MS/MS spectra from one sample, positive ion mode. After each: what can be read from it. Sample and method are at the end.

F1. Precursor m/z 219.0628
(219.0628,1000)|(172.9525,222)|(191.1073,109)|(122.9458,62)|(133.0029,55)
Best ion formula, uncertain: C10H12NaO4+. RT 167 s.

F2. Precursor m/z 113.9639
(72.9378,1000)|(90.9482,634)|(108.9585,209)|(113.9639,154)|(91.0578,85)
Reads as iron adduct ion (FeC2H4NO+). (p = 0.97). RT 144 s.

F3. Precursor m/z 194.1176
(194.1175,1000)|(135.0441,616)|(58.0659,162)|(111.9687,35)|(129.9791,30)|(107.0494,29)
[M]+ of C11H16NO2; best candidate, uncertain: (4-carboxyphenyl)methyl-trimethylazanium, C[N+](C)(C)Cc1ccc(C(=O)O)cc1. (p = 0.58). RT 168 s.
Peak formulas, by exact mass: 58.0659 C3H8N+; 107.0494 C7H7O+ (loss of C4H9NO); 135.0441 C8H7O2+ (loss of C3H9N); 194.1175 C11H16NO2+ (precursor)
Structure candidates for C11H16NO2 [M]+, most likely first: (4-carboxyphenyl)methyl-trimethylazanium, C[N+](C)(C)Cc1ccc(C(=O)O)cc1, p=58%; (3-carboxyphenyl)methyl-trimethylazanium, C[N+](C)(C)Cc1cccc(C(=O)O)c1, p=6%; none of these, p=36%

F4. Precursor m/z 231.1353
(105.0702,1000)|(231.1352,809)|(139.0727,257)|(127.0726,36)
[M+H]+ of C11H14N6; best candidate, uncertain: 2-N-[(2-methylphenyl)methyl]-1,3,5-triazine-2,4,6-triamine, Cc1ccccc1CNc1nc(N)nc(N)n1. (p = 0.51). RT 161 s.
Structure candidates for C11H14N6 [M+H]+, most likely first: 2-N-[(2-methylphenyl)methyl]-1,3,5-triazine-2,4,6-triamine, Cc1ccccc1CNc1nc(N)nc(N)n1, p=51%; 2-N-[(4-methylphenyl)methyl]-1,3,5-triazine-2,4,6-triamine, Cc1ccc(CNc2nc(N)nc(N)n2)cc1, p=4%; none of these, p=45%

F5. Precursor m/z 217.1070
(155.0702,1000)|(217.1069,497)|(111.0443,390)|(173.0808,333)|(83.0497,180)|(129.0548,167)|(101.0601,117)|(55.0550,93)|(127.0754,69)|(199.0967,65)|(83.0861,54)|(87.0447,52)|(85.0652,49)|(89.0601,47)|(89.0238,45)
[M+H]+ of C10H16O5; best candidate, uncertain: Lactone G (AA-DEG), O=C1CCCCC(=O)OCCOCCO1. (p = 0.62). RT 165 s.
Peak formulas, by exact mass: 55.0550 C4H7+; 83.0497 C5H7O+; 83.0861 C6H11+; 85.0652 C5H9O+; 87.0447 C4H7O2+; 89.0238 C3H5O3+; 89.0601 C4H9O2+; 101.0601 C5H9O2+; 111.0443 C6H7O2+; 127.0754 C7H11O2+ (loss of C3H6O3); 129.0548 C6H9O3+ (loss of C4H8O2); 155.0702 C8H11O3+ (loss of C2H6O2); 173.0808 C8H13O4+ (loss of C2H4O); 199.0967 C10H15O4+ (loss of H2O); 217.1069 C10H17O5+ (precursor)
Structure candidates for C10H16O5 [M+H]+, most likely first: Lactone G (AA-DEG), O=C1CCCCC(=O)OCCOCCO1, p=62%; none of these, p=38%

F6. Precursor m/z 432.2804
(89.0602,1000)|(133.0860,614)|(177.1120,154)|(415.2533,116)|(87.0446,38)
Likely Nonaethylene glycol, OCCOCCOCCOCCOCCOCCOCCOCCOCCO (C18H38O10, [M+NH4]+). (p = 0.88). RT 158 s.
Peak formulas, by exact mass: 89.0602 C4H9O2+ from *CCOCCO; 133.0860 C6H13O3+ from *CCOCCOCCO; 177.1120 C8H17O4+ from *CCOCCOCCOCCO; 415.2533 C18H39O10+ (loss of NH3)
Structure candidates for C18H38O10 [M+NH4]+, most likely first: Nonaethylene glycol, OCCOCCOCCOCCOCCOCCOCCOCCOCCO, p=88%; none of these, p=12%

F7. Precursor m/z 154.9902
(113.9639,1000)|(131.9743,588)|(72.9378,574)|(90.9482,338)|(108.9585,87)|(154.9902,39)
Reads as inorganic or metal-containing ion. (p = 0.80). RT 152 s.

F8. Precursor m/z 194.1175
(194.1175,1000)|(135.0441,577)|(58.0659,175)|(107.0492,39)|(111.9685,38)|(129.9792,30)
[M]+ of C11H16NO2; best candidate, uncertain: (4-carboxyphenyl)methyl-trimethylazanium, C[N+](C)(C)Cc1ccc(C(=O)O)cc1. (p = 0.58). RT 147 s.
Peak formulas, by exact mass: 58.0659 C3H8N+; 107.0492 C7H7O+ (loss of C4H9NO); 135.0441 C8H7O2+ (loss of C3H9N); 194.1175 C11H16NO2+ (precursor)
Structure candidates for C11H16NO2 [M]+, most likely first: (4-carboxyphenyl)methyl-trimethylazanium, C[N+](C)(C)Cc1ccc(C(=O)O)cc1, p=58%; (3-carboxyphenyl)methyl-trimethylazanium, C[N+](C)(C)Cc1cccc(C(=O)O)c1, p=6%; none of these, p=36%

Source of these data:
Sample origin: Homo sapiens
Instrument: Q Exactive
This injection: clinical group: healthy; extract: methanol-water (4:1); method: C18 reverse phase, positive mode, Q Exactive; material: blood plasma
Data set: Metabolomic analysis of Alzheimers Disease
Tags: Alzheimer's, Plasma, CSF
